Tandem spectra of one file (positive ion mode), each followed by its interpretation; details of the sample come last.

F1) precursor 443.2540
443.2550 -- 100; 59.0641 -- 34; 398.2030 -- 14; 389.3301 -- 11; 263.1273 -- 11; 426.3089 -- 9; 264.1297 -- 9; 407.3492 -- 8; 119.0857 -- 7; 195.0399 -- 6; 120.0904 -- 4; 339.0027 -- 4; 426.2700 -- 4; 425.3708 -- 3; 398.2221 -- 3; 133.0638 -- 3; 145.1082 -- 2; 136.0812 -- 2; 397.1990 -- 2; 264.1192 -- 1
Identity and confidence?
Low-mass fragments fit 145.1082 C5H13N4O+, 119.0857 C9H11+. Elutes at 1.0 min.

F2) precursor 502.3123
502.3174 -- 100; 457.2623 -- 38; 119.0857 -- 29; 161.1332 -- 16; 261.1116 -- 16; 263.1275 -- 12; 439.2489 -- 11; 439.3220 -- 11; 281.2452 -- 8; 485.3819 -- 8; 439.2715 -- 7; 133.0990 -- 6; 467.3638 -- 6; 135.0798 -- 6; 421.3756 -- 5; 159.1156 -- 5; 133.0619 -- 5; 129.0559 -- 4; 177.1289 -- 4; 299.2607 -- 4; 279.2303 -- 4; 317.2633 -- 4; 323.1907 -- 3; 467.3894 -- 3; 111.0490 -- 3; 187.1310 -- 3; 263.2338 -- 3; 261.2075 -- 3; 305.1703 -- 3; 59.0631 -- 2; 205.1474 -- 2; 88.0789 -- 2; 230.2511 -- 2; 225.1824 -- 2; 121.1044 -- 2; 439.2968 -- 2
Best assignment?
Low-mass fragments fit 161.1332 C12H17+, 119.0857 C9H11+. Elutes at 1.0 min.

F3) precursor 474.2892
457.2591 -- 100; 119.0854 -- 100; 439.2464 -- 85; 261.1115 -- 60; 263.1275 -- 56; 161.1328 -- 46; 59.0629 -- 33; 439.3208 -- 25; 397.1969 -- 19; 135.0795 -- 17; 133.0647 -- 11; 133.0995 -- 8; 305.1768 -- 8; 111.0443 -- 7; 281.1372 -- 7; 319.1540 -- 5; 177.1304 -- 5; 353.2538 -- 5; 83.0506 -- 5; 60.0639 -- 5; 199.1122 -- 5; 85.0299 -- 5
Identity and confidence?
Low-mass fragments fit 161.1328 C12H17+, 119.0854 C9H11+. Elutes at 1.1 min.

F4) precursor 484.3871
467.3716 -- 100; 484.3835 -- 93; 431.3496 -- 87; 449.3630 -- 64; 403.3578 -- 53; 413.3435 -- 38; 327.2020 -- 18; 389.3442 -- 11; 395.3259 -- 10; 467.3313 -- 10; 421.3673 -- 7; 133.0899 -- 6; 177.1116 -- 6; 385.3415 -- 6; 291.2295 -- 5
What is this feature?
Tentative composition C24H54NO8+. This spectrum alone may not be enough to confirm it. Some main peaks are unassigned, so the spectrum may be mixed. Elutes at 1.1 min.

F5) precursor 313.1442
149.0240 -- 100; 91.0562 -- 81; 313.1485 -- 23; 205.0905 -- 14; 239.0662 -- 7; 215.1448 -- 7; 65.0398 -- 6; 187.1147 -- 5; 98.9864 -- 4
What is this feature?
[M+H]+ of C19H20O4; probably Benzyl butyl phthalate, CCCCOC(=O)c1ccccc1C(=O)OCc1ccccc1 or a near isomer. This scan alone may not settle the call. (p = 0.80). Elutes at 1.1 min.
Peak formulas, by exact mass: 215.1448 C15H19O+ (loss of C4H2O3); 149.0240 C8H5O3+; 65.0398 C5H5+
Possible structures for C19H20O4 [M+H]+ (probability): Benzyl butyl phthalate, CCCCOC(=O)c1ccccc1C(=O)OCc1ccccc1: 80%; something else: 20%

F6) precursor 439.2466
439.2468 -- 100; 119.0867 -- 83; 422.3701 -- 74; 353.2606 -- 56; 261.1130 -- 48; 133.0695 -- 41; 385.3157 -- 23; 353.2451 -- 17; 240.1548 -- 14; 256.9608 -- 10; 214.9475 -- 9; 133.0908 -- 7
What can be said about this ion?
Mass differences fit C3H2O3 to 353.2451. Low-mass fragments fit 119.0867 C9H11+. Elutes at 1.1 min.

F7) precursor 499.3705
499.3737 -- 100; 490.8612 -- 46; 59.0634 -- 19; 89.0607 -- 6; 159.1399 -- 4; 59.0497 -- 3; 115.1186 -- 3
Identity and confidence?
Low-mass fragments fit 89.0607 C4H9O2+, 59.0497 C3H7O+. Elutes at 1.1 min.

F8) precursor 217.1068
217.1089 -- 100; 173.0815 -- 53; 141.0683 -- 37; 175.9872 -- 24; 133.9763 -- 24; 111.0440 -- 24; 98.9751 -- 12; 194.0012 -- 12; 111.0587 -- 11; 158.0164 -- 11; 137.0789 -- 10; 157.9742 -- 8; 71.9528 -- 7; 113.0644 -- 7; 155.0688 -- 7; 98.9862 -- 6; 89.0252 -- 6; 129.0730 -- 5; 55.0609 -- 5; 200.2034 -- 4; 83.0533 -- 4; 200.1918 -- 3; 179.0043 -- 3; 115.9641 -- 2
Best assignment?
Composition C10H17O5+; not identified further. This scan alone may not settle the call. Elutes at 1.1 min.

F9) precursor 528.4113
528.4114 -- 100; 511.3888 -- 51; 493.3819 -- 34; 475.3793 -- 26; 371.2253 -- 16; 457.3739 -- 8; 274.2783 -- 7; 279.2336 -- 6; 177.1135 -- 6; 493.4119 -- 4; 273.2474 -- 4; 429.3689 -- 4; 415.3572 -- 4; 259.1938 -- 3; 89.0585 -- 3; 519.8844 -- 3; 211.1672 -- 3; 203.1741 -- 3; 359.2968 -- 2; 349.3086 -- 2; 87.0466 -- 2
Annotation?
Tentative composition C26H58NO9+. This scan alone may not settle the call. Elutes at 1.2 min.

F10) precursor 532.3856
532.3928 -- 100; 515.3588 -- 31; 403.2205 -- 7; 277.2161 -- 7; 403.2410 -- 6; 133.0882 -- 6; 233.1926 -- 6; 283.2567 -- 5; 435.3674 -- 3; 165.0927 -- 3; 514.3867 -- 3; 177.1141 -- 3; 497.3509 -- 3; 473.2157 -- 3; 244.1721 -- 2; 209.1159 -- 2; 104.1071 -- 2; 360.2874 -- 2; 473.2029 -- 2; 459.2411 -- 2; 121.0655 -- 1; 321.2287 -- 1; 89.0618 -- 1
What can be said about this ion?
Mass differences fit NH3 to 515.3588. Low-mass fragments fit 104.1071 C5H14NO+. Elutes at 1.2 min.

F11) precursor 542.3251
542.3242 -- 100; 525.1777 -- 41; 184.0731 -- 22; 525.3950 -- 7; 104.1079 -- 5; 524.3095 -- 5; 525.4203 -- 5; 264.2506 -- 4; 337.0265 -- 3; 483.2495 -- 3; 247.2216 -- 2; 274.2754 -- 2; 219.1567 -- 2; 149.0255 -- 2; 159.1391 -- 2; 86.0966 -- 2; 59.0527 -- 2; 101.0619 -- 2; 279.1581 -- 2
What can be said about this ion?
Composition C28H49NO7P+; not identified further. Elutes at 1.2 min.

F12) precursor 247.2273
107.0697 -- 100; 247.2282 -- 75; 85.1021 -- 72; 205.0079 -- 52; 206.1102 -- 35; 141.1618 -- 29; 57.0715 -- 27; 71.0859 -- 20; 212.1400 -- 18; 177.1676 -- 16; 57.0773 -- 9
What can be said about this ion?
Tentative composition C14H31O3+. (p = 0.72). Elutes at 1.2 min.
Peak formulas, by exact mass: 247.2282 C14H31O3+ (precursor); 107.0697 C4H11O3+; 85.1021 C6H13+; 71.0859 C5H11+
Possible structures for C14H30O3 [M+H]+ (probability): 2-[2-(2-methylnonoxy)ethoxy]ethanol, CCCCCCCC(C)COCCOCCO: 11%; 2-(2-decoxyethoxy)ethanol, CCCCCCCCCCOCCOCCO: 7%; 2-[2-(3-methylnonoxy)ethoxy]ethanol, CCCCCCC(C)CCOCCOCCO: 5%; something else: 77%

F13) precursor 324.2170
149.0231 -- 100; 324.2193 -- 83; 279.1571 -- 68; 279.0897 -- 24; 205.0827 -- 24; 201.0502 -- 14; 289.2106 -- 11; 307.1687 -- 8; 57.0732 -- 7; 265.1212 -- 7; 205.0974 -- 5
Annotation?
Tentative composition C18H30NO4+. This scan alone may not settle the call. Elutes at 1.2 min.

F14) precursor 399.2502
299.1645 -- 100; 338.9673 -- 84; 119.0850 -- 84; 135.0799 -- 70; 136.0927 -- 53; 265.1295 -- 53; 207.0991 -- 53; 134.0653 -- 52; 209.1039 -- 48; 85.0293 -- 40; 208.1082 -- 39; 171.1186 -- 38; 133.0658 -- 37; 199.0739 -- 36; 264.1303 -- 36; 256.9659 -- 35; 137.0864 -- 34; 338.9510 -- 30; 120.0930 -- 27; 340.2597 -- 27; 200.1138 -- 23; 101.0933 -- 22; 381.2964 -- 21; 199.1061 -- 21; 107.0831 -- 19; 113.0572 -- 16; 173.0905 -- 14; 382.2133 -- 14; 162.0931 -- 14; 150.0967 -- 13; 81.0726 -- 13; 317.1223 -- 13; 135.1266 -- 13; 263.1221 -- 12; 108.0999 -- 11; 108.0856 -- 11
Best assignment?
[M+H]+ of C18H39O7P; best candidate, uncertain: Tri(butoxyethyl)phosphate, CCCCOCCOP(=O)(OCCOCCCC)OCCOCCCC. Elutes at 1.2 min.

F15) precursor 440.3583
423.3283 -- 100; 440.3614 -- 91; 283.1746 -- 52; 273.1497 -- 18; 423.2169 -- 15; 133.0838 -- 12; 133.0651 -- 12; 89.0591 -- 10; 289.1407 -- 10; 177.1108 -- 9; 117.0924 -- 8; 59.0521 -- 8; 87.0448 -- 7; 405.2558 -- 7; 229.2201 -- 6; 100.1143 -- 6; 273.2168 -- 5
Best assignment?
Composition C22H50NO7+; not identified further. This scan alone may not settle the call. Elutes at 1.2 min.

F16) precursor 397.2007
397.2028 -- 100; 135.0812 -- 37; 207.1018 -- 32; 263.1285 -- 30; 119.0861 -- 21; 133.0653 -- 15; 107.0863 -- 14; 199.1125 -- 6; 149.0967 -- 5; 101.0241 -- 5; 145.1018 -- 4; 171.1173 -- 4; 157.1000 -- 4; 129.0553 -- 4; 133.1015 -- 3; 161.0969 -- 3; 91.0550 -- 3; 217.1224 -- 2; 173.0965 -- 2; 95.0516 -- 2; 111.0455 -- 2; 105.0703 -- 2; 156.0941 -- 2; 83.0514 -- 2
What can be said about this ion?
Tentative composition C24H29O5+. (p = 0.58). Elutes at 1.2 min.
Peak formulas, by exact mass: 397.2028 C24H29O5+ (precursor); 263.1285 C15H19O4+; 217.1224 C14H17O2+; 207.1018 C12H15O3+; 199.1125 C14H15O+; 173.0965 C12H13O+; 171.1173 C13H15+; 161.0969 C11H13O+; 149.0967 C10H13O+; 145.1018 C11H13+; 135.0812 C9H11O+; 133.1015 C10H13+; 133.0653 C9H9O+; 129.0553 C6H9O3+; 119.0861 C9H11+; 111.0455 C6H7O2+; 107.0863 C8H11+; 105.0703 C8H9+; 101.0241 C4H5O3+; 91.0550 C7H7+
Possible structures for C24H30O6 [M+H-H2O]+ (probability): Dimethyldibenzylidene sorbitol, Cc1ccc(C2OC3COC(c4ccc(C)c(C)c4)OC3C(C(O)CO)O2)cc1C: 10%; Cc1cc(C)cc(C2OC3COC(c4cc(C)cc(C)c4)OC3C(C(O)CO)O2)c1: 3%; something else: 87%

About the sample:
Sample origin: Homo sapiens
Treatment: aromatase inhibitor therapy
Time: 3 months
Material: serum
Method: positive mode
Clinical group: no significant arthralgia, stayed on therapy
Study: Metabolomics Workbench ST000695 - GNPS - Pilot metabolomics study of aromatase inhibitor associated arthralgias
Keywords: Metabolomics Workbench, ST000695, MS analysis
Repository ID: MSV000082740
